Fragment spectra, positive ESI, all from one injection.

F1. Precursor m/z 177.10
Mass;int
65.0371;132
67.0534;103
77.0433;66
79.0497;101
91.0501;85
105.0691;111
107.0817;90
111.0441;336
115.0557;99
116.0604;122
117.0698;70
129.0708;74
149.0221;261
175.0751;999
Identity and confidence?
Likely inorganic or metal-containing ion. A better scan would help confirm this. Confidence 0.78. Observed at 504 s.

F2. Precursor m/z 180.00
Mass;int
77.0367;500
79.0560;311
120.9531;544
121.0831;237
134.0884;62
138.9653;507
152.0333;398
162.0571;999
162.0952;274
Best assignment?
Likely inorganic or metal-containing ion. A better scan would help confirm this. Confidence 0.78. Observed at 504 s.

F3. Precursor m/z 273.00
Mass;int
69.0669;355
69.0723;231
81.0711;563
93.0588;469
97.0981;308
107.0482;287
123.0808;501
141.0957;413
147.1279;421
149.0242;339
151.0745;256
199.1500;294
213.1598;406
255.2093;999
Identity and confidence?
Likely inorganic or metal-containing ion. A better scan would help confirm this. Confidence 0.78. Observed at 502 s.

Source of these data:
Species: Mus musculus
MS platform: ABI Sciex 5600 TripleTOF
Material: serum
Treatment: none (chow diet)
Genotype: Ahr heterozygous (Ahr+/-)
Sample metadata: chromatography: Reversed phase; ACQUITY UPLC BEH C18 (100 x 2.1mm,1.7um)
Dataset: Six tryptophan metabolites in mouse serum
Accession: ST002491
